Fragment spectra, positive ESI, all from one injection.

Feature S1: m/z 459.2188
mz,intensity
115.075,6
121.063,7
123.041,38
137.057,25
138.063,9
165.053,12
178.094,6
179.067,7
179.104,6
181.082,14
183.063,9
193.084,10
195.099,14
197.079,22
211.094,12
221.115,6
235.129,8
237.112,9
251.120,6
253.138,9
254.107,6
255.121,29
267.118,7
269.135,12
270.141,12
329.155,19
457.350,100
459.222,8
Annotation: Reads as magnesium adduct ion (MgC16H38N3O8Cl+). Estimated probability 0.85. RT = 463 s

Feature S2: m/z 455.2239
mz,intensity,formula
121.062,49,
123.041,100,
137.059,34,
139.071,23,
164.082,17,C10H12O2+•
165.053,32,
181.084,45,
183.059,25,
192.075,18,
193.084,49,
195.098,35,
197.079,39,
205.082,23,C10H14NaO3+
207.099,29,C10H16NaO3+
209.078,99,
211.092,33,C9H16NaO4+
223.094,35,
237.110,38,
251.126,25,
253.140,18,
255.119,23,
267.120,62,
269.135,20,C12H22NaO5+
279.121,19,C13H20NaO5+
295.153,25,
323.145,21,C15H24NaO6+
325.160,30,C15H26NaO6+
455.225,31,precursor
Annotation: Likely formula C21H36O9 ([M+Na]+, ion C21H36NaO9+). A better scan would help confirm this. Estimated probability 0.72. RT = 469 s

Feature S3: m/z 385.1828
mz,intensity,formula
95.046,9,C4H8NaO+
97.065,9,C6H9O+
121.062,33,
122.035,8,
123.040,45,
125.020,9,C4H6NaO3+
135.078,9,C7H12NaO+
137.057,32,
138.067,10,
163.071,8,
164.079,10,
165.050,7,
179.068,11,
179.103,21,
181.083,38,
183.062,45,
193.085,7,
195.100,7,
197.079,31,
197.115,9,C9H18NaO3+
225.069,8,
237.109,19,
239.090,8,C10H16NaO5+
251.127,12,C14H19O4+
253.109,13,
255.119,100,
295.149,8,
309.167,8,
Annotation: Best ion formula, uncertain: C17H30NaO8+. Estimated probability 0.60. RT = 477 s

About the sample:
Organism: Humicola grisea
MS platform: impact HD
Preparation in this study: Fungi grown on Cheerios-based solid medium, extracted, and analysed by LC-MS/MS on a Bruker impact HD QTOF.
Medium: Cheerios-based medium
Material: fungal culture extract
Data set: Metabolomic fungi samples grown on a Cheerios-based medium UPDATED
